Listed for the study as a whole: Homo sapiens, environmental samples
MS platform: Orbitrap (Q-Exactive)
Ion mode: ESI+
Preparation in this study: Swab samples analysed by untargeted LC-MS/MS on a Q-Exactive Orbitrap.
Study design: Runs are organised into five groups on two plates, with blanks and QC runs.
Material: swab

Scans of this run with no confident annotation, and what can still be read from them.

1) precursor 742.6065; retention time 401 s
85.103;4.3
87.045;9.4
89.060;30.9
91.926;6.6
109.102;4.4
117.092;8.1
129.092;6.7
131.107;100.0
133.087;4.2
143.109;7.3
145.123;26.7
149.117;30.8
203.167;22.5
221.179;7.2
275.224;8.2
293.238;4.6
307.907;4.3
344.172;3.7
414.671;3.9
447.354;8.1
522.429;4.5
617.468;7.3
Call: By mass alone: 149.117 C7H17O3+, 145.123 C8H17O2+, 131.107 C7H15O2+, 129.092 C7H13O2+, 89.060 C4H9O2+, 87.045 C4H7O2+. Commonly read as 89.060 (polyethylene glycol unit), though other structures fit. No confident formula. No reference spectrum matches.

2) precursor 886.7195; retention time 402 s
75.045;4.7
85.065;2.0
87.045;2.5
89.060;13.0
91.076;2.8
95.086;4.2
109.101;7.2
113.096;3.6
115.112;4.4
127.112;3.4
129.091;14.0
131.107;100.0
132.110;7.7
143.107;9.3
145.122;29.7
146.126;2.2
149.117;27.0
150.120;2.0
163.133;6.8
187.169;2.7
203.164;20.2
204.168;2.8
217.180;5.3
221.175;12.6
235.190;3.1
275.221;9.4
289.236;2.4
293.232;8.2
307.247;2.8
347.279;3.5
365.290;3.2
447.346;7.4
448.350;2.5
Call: By mass alone: 163.133 C8H19O3+, 149.117 C7H17O3+, 131.107 C7H15O2+, 129.091 C7H13O2+, 109.101 C8H13+, 89.060 C4H9O2+. No confident formula. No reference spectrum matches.

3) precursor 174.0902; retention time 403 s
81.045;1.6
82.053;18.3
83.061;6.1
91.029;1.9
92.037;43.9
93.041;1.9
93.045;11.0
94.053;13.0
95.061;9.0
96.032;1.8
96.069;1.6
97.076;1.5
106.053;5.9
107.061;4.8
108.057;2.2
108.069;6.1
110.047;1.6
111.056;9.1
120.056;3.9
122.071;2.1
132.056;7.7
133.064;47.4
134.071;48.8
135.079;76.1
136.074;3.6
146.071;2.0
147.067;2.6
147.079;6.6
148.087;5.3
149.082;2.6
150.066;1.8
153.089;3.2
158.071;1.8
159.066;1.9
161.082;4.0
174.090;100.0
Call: By mass alone: 134.071 C7H8N3+, 132.056 C7H6N3+, 120.056 C6H6N3+, 107.061 C6H7N2+. No confident formula. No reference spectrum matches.

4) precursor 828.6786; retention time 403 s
81.071;2.5
83.010;2.7
85.066;3.1
89.060;19.9
91.077;5.8
95.018;2.5
103.077;4.1
109.102;4.0 C8H13+
115.077;3.7
129.129;3.8
143.107;18.7 C8H15O2+
145.122;100.0 C8H17O2+
146.127;10.3
163.135;26.0 C11H17N+•
175.134;2.6
217.183;17.2 C15H23N+•
235.194;12.9 C15H25NO+•
266.819;2.9
289.243;11.8
307.253;5.9
447.352;5.1
Call: Best ion formula, uncertain: C44H94NO12+. A better scan would help confirm this.

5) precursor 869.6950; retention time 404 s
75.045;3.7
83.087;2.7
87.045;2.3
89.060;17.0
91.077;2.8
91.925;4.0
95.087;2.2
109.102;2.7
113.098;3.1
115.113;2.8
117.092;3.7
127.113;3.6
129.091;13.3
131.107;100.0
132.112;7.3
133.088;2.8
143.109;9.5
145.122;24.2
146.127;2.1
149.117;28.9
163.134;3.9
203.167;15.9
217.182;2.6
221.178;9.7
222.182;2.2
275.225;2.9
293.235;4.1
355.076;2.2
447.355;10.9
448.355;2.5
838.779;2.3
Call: By mass alone: 149.117 C7H17O3+, 145.122 C8H17O2+, 131.107 C7H15O2+, 89.060 C4H9O2+. Commonly read as 89.060 (polyethylene glycol unit), though other structures fit. No confident formula. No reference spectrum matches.

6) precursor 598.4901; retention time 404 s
89.060;20.8
91.925;8.4
109.102;2.1
113.097;2.2
127.113;2.2
129.093;12.3
131.107;100.0 C7H15O2+
132.112;9.0
133.087;3.2
143.108;3.3
145.124;13.0
149.119;27.0
163.134;3.0
175.098;2.8
187.171;3.1
203.164;24.3 C11H23O3+
204.169;3.6
217.182;2.7
221.178;12.1 C14H23NO+•
275.225;7.1
283.705;2.2
293.236;7.9
294.239;2.4
347.283;3.7
447.354;4.0
Call: Best ion formula, uncertain: C31H68NO9+. A better scan would help confirm this.

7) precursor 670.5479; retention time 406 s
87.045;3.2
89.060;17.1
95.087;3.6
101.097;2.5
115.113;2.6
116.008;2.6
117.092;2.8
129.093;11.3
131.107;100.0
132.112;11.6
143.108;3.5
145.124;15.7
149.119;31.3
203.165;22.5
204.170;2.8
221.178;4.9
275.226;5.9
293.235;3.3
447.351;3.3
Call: By mass alone: 131.107 C7H15O2+, 89.060 C4H9O2+. Commonly read as 89.060 (polyethylene glycol unit), though other structures fit. No confident formula. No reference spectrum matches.

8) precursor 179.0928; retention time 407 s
81.045;5.4 C4H5N2+ (C4H6N2O lost)
83.061;3.9
95.061;23.4 C5H7N2+ (C3H4N2O lost)
96.056;7.9 C4H6N3+ (C4H5NO lost)
97.040;3.0
97.076;11.0 C5H9N2+ (C3H2N2O lost)
98.072;3.8
109.076;4.0 C6H9N2+ (C2H2N2O lost)
110.072;13.8 C5H8N3+ (C3H3NO lost)
111.080;3.1
111.092;6.0 C6H11N2+ (C2N2O lost)
112.087;9.8 C5H10N3+ (C3HNO lost)
116.972;8.4
120.056;6.5 C6H6N3+ (C2H5NO lost)
121.076;4.1 C7H9N2+ (CH2N2O lost)
122.071;10.3 C6H8N3+ (C2H3NO lost)
123.092;3.3
124.087;2.9
134.071;3.1
136.087;15.8 C7H10N3+ (HNCO lost)
137.082;100.0 C6H9N4+ (C2H2O lost)
137.107;4.8
138.068;4.9
138.086;6.9
138.102;17.1
139.062;8.9 C5H7N4O+ (C3H4 lost)
139.098;9.3
139.988;2.9
151.098;2.7
152.082;2.7
155.975;2.9
161.082;5.9 C8H9N4+ (H2O lost)
162.102;6.7
163.097;4.1
164.118;2.9
179.093;21.4 C8H11N4O+ (precursor)
Call: Likely formula C8H10N4O ([M+H]+, ion C8H11N4O+).

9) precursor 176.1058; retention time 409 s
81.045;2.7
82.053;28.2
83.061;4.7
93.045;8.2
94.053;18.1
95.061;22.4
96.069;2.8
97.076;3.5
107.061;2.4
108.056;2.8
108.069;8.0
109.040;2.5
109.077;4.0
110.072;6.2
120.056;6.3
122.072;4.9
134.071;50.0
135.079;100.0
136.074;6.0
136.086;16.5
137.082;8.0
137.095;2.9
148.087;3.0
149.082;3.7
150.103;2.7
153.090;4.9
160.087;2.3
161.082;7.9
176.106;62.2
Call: By mass alone: 134.071 C7H8N3+, 120.056 C6H6N3+, 110.072 C5H8N3+. No confident formula. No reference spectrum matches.

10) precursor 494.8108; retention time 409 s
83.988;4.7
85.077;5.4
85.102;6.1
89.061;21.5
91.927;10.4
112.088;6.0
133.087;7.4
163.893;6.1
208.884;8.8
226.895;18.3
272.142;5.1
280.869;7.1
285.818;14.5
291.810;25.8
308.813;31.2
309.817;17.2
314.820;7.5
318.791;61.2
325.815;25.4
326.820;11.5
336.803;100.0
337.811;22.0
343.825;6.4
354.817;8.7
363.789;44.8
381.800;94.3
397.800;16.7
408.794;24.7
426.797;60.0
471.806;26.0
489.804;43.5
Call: Likely inorganic or metal-containing ion.

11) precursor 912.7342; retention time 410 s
75.045;6.5 C3H7O2+
87.045;2.9
89.060;15.4
91.927;2.2
109.102;3.7
113.097;2.8
115.113;3.0
129.091;13.9 C7H13O2+
131.107;100.0 C7H15O2+
132.111;5.3
143.109;6.6
145.122;22.9 C8H17O2+
149.117;27.8 C7H17O3+
163.134;6.0
203.167;19.0 C14H21N+•
217.182;5.9
221.175;12.3 C11H25O4+
235.194;2.3
275.225;7.1
293.236;8.5
347.282;5.9
447.355;9.4
599.472;2.1
Call: Best ion formula, uncertain: C49H102NO13+. This ion alone may not settle the call.

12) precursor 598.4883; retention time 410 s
81.071;2.8
85.077;4.7
85.102;3.8
89.060;22.2
101.061;2.5
104.930;2.7
112.088;3.2
116.949;2.8
119.857;2.7
129.084;2.8
129.093;9.8
131.107;100.0 C7H15O2+
132.111;5.7
133.088;4.5
143.108;4.9
145.031;2.9
145.124;19.0
149.119;29.9
203.167;22.4 C14H21N+•
217.181;3.6
221.179;13.8
275.225;11.4 C18H29NO+•
293.235;3.8
329.824;2.7
347.285;5.1
447.349;5.6
Call: Composition C31H68NO9+; not identified further. Class: Organooxygen compounds. A better scan would help confirm this.

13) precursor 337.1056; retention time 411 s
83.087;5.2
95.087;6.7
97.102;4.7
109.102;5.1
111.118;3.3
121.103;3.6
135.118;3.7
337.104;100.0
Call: Best ion formula, uncertain: C18H18NaO5+.

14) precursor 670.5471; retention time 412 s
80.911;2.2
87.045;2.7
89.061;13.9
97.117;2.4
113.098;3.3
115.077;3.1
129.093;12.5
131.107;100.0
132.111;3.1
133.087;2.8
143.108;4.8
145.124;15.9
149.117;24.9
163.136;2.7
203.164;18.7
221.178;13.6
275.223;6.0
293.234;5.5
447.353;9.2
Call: By mass alone: 149.117 C7H17O3+, 131.107 C7H15O2+. No confident formula. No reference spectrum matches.

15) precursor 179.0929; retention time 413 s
81.045;6.3 C4H5N2+ (C4H6N2O lost)
83.061;5.9 C4H7N2+ (C4H4N2O lost)
85.076;3.5
95.061;25.2 C5H7N2+ (C3H4N2O lost)
96.056;8.5 C4H6N3+ (C4H5NO lost)
97.040;3.6
97.076;16.0 C5H9N2+ (C3H2N2O lost)
98.072;5.2 C4H8N3+ (C4H3NO lost)
99.056;3.9
109.076;6.8 C6H9N2+ (C2H2N2O lost)
110.072;17.8 C5H8N3+ (C3H3NO lost)
111.092;9.5 C6H11N2+ (C2N2O lost)
112.087;13.8 C5H10N3+ (C3HNO lost)
116.972;10.8
120.056;7.9 C6H6N3+ (C2H5NO lost)
121.076;4.2 C7H9N2+ (CH2N2O lost)
122.071;11.2 C6H8N3+ (C2H3NO lost)
123.092;4.8 C7H11N2+ (CN2O lost)
124.087;4.7 C6H10N3+ (C2HNO lost)
134.071;3.8
136.087;22.0 C7H10N3+ (HNCO lost)
137.082;100.0 C6H9N4+ (C2H2O lost)
137.106;7.0
138.067;5.8 C6H8N3O+ (C2H3N lost)
138.086;7.5
138.102;24.0
139.061;9.5 C5H7N4O+ (C3H4 lost)
139.098;13.3
139.110;3.2
139.988;4.4
155.975;3.6
161.082;7.0 C8H9N4+ (H2O lost)
162.102;10.0
163.097;6.1
164.118;4.4
179.093;22.3 C8H11N4O+ (precursor)
Call: Likely formula C8H10N4O ([M+H]+, ion C8H11N4O+).

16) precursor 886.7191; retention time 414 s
75.045;4.1 C3H7O2+
77.060;2.1
89.060;13.4
91.076;2.6
95.086;3.6
103.077;2.4
109.101;5.4 C8H13+
113.096;3.5
115.112;4.2 C7H15O+
127.113;2.9
129.091;15.1 C7H13O2+
131.107;100.0 C7H15O2+
132.110;7.7
143.107;8.7 C8H15O2+
145.122;25.1 C8H17O2+
146.126;2.3
149.117;27.9 C7H17O3+
150.121;2.0
163.133;5.5 C8H19O3+
187.169;2.7
203.164;22.9 C11H23O3+
204.168;2.9
217.183;4.5
221.175;13.9 C11H25O4+
235.190;3.1
275.221;10.9 C15H31O4+
289.237;2.4
293.232;8.3 C15H33O5+
307.247;2.2
347.279;4.4 C19H39O5+
365.289;3.1
447.347;7.3 C28H47O4+
448.349;2.3
Call: Likely formula C47H96O13 ([M+NH4]+, ion C47H100NO13+). Class: Organooxygen compounds. A better scan would help confirm this.
